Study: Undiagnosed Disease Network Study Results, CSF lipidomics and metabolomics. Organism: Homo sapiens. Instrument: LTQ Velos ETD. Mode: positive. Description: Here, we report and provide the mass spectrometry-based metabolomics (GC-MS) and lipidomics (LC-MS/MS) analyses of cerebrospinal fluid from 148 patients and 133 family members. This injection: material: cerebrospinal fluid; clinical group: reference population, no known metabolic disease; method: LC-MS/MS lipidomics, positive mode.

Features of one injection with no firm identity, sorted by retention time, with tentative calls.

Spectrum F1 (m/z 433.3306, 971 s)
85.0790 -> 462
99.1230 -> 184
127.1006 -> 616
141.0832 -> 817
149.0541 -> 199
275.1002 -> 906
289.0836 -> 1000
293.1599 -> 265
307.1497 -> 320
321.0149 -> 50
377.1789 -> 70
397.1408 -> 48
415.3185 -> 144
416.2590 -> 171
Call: Ion formula probably C27H45O4+. A better scan would help confirm this. Some main peaks are unassigned, so the spectrum may be mixed.

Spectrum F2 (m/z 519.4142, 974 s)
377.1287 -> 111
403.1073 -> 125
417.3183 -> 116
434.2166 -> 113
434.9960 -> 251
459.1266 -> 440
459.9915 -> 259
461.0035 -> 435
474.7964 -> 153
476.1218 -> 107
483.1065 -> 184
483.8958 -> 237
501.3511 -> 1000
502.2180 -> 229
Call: Ion formula probably C31H55N2O4+. A better scan would help confirm this. Some main peaks are unassigned, so the spectrum may be mixed.

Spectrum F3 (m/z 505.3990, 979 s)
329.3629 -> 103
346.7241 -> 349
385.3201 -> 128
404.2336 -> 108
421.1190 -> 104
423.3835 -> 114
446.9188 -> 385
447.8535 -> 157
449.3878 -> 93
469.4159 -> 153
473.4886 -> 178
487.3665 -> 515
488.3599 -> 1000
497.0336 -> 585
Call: Ion formula probably C30H53N2O4+. A better scan would help confirm this.

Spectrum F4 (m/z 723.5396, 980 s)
146.9818 -> 112 (C2H5NaO4P+)
540.4748 -> 1000
664.4669 -> 392 (C36H68NNaO6P+ (C3H9N lost))
Call: Tentatively the lipid SM 34:2;O2 (C39H77N2O6P, [M+Na]+).

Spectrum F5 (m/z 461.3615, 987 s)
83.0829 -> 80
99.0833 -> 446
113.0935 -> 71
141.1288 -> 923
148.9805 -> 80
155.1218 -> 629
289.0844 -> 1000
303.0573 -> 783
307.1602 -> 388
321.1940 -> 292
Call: The ion is C29H49O4+. A better scan would help confirm this. Some main peaks are unassigned, so the spectrum may be mixed.

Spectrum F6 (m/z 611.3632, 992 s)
443.1771 -> 124 (C28H28O3P+)
499.2394 -> 1000 (C32H36O3P+)
555.3026 -> 231 (C36H44O3P+ (C4H8 lost))
Call: Ion formula probably C40H52O3P+. Class: Benzene and substituted derivatives.
Candidates for C40H51O3P [M+H]+, with the chance of each: CC(C)(C)c1ccc(OP(Oc2ccc(-c3ccccc3)cc2)Oc2ccc(C(C)(C)C)cc2C(C)(C)C)c(C(C)(C)C)c1 (in silico) (10%); none of these (90%)

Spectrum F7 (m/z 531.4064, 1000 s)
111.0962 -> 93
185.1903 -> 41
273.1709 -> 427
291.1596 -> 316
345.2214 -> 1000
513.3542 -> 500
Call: Ion formula probably C30H59O5S+. A better scan would help confirm this. Some main peaks are unassigned, so the spectrum may be mixed.

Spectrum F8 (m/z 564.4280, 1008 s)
102.9846 -> 219 (C3H3O2S+)
120.9953 -> 1000 (C3H5O3S+)
193.0165 -> 197 (C6H9O5S+)
Call: C30H62NO6S+; most likely C30H58O6S as [M+NH4]+. No structure assigned.
Candidates for C30H58O6S [M+NH4]+, with the chance of each: Propanoic acid, 3,3'-sulfonylbis-, didodecyl ester, CCCCCCCCCCCCOC(=O)CCS(=O)(=O)CCC(=O)OCCCCCCCCCCCC (46%); none of these (54%)

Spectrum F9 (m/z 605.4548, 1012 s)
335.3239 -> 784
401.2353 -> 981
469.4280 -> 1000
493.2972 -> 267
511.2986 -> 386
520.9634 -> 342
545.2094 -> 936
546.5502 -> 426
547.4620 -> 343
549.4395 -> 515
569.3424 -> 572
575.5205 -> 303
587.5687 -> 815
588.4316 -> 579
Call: Ion formula probably C40H61O4+. A better scan would help confirm this.

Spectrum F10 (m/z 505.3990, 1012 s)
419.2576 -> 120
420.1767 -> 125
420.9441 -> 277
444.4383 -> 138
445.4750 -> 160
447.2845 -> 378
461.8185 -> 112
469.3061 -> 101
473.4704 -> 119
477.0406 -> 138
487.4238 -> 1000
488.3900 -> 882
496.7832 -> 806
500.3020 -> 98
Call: Ion formula probably C30H53N2O4+. A better scan would help confirm this. Some main peaks are unassigned, so the spectrum may be mixed.

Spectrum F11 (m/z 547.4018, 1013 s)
102.9847 -> 285 (C3H3O2S+)
120.9953 -> 1000 (C3H5O3S+)
193.0166 -> 135 (C6H9O5S+)
Call: Ion formula probably C30H59O6S+.

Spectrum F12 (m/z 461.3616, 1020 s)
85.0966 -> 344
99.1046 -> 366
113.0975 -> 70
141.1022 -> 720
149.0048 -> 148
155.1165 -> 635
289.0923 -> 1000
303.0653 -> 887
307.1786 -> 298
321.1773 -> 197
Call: Ion formula probably C29H49O4+. A better scan would help confirm this. Some main peaks are unassigned, so the spectrum may be mixed.

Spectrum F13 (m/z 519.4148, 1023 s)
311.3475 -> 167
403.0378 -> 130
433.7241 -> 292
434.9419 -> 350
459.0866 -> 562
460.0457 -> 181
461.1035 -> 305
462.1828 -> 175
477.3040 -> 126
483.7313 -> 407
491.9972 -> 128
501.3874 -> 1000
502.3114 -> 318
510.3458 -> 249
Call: Ion formula probably C31H55N2O4+. A better scan would help confirm this. Some main peaks are unassigned, so the spectrum may be mixed.

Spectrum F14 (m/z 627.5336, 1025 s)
91.0539 -> 177 (C7H7+)
93.0696 -> 114 (C7H9+)
95.0852 -> 290 (C7H11+)
97.1009 -> 90 (C7H13+)
105.0697 -> 157 (C8H9+)
109.1011 -> 172 (C8H13+)
119.0855 -> 219 (C9H11+)
123.1168 -> 96 (C9H15+)
131.0856 -> 86 (C10H11+)
133.1012 -> 177 (C10H13+)
203.1795 -> 202 (C15H23+)
341.3051 -> 1000 (C21H41O3+)
395.3154 -> 106 (C24H43O4+)
627.5344 -> 390 (C41H71O4+ (precursor))
Call: Ion formula probably C41H71O4+.

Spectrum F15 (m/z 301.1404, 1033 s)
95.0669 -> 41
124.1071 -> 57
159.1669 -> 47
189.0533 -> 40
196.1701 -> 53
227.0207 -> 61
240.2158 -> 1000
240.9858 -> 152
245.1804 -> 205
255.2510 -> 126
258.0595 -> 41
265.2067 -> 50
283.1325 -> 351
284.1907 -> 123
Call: The ion is C16H22NaO4+. Another ion of the same compound would help confirm this.

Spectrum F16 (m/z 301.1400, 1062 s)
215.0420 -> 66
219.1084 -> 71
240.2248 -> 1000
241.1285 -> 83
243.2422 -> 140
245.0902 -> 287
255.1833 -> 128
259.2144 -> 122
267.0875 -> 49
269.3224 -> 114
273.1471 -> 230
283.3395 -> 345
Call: Ion formula probably C16H22NaO4+. A better scan would help confirm this.

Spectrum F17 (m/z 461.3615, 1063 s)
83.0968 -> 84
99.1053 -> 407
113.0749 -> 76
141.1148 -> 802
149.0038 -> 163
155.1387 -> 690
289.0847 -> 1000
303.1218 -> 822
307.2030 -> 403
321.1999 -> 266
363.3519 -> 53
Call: The ion is C29H49O4+. A better scan would help confirm this. Some main peaks are unassigned, so the spectrum may be mixed.

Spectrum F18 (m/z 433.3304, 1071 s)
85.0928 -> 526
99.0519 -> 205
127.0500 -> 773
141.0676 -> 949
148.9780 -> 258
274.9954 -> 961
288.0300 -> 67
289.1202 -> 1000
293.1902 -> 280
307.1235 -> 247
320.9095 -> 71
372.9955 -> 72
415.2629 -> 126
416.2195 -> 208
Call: Ion formula probably C27H45O4+. A better scan would help confirm this. Some main peaks are unassigned, so the spectrum may be mixed.

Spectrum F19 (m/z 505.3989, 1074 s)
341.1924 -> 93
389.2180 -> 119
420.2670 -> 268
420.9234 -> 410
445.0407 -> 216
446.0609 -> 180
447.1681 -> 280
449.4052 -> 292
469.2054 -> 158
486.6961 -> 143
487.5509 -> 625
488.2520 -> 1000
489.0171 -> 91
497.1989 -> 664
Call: Ion formula probably C30H53N2O4+. A better scan would help confirm this. Some main peaks are unassigned, so the spectrum may be mixed.

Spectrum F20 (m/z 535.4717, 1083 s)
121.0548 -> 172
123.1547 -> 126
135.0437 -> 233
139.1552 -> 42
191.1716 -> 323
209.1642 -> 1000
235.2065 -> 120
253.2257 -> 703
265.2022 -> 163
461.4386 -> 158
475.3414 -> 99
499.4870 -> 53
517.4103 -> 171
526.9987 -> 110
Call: The ion is C34H63O4+. A better scan would help confirm this.

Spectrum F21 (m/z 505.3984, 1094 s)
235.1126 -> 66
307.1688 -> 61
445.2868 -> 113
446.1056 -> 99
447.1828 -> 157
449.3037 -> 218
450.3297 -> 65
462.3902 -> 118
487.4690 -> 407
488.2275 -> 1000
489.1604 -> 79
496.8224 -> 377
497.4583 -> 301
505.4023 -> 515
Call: Ion formula probably C30H53N2O4+. A better scan would help confirm this. Some main peaks are unassigned, so the spectrum may be mixed.

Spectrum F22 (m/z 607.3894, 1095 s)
383.1406 -> 115 (C22H24O4P+)
439.2028 -> 732 (C26H32O4P+)
495.2654 -> 1000 (C30H40O4P+)
551.3286 -> 230 (C34H48O4P+ (C4H8 lost))
Call: C38H56O4P+; most likely C38H55O4P as [M+H]+. No structure assigned. Class: Organic phosphoric acids and derivatives.
Candidates for C38H55O4P [M+H]+, with the chance of each: CC(C)(C)c1ccc(OP(=O)(Oc2ccc(C(C)(C)C)cc2C(C)(C)C)Oc2ccc(C(C)(C)C)cc2C(C)(C)C)cc1 (in silico) (16%); (2-tert-butylphenyl) bis(2,4-ditert-butylphenyl) phosphate, CC(C)(C)c1ccc(OP(=O)(Oc2ccccc2C(C)(C)C)Oc2ccc(C(C)(C)C)cc2C(C)(C)C)c(C(C)(C)C)c1 (4%); none of these (80%)

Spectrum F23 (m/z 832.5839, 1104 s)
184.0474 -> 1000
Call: Ion formula probably C48H83NO8P+. A better scan would help confirm this. Some main peaks are unassigned, so the spectrum may be mixed.

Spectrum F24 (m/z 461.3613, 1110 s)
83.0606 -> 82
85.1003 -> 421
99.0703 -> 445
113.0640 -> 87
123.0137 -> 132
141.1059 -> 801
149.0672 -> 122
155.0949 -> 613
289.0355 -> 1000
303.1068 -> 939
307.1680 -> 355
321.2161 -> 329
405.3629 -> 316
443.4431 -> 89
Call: Ion formula probably C29H49O4+. A better scan would help confirm this. Some main peaks are unassigned, so the spectrum may be mixed.

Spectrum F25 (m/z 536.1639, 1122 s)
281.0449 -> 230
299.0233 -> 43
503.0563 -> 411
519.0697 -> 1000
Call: Likely siloxane background ion. A better scan would help confirm this.

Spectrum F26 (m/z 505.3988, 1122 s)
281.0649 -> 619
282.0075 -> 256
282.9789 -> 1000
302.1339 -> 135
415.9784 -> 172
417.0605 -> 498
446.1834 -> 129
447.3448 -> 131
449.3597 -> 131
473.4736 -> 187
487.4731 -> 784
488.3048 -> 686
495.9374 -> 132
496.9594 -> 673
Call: Ion formula probably C30H53N2O4+. A better scan would help confirm this. Some main peaks are unassigned, so the spectrum may be mixed.

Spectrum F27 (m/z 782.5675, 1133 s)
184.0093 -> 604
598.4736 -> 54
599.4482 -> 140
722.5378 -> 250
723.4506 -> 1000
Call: Ion formula probably C44H81NO8P+. A better scan would help confirm this. Some main peaks are unassigned, so the spectrum may be mixed.

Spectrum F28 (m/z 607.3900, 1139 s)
439.2030 -> 220 (C26H32O4P+)
495.2654 -> 1000 (C30H40O4P+)
551.3286 -> 259 (C34H48O4P+ (C4H8 lost))
Call: C38H56O4P+; most likely C38H55O4P as [M+H]+. No structure assigned. Class: Organic phosphoric acids and derivatives.
Candidates for C38H55O4P [M+H]+, with the chance of each: CC(C)(C)c1ccc(OP(=O)(Oc2ccc(C(C)(C)C)cc2C(C)(C)C)Oc2ccc(C(C)(C)C)cc2C(C)(C)C)cc1 (in silico) (16%); (2-tert-butylphenyl) bis(2,4-ditert-butylphenyl) phosphate, CC(C)(C)c1ccc(OP(=O)(Oc2ccccc2C(C)(C)C)Oc2ccc(C(C)(C)C)cc2C(C)(C)C)c(C(C)(C)C)c1 (4%); none of these (80%)

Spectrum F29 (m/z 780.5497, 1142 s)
146.9817 -> 920 (C2H5NaO4P+)
184.0732 -> 44
465.2374 -> 53 (C23H39NaO6P+)
575.5031 -> 497
597.4846 -> 1000
721.4771 -> 273 (C39H71NaO8P+ (C3H9N lost))
780.5500 -> 91 (C42H80NNaO8P+ (precursor))
Call: C42H80NNaO8P+; most likely C42H80NO8P as [M+Na]+. No structure assigned. Class: Glycerophospholipids.
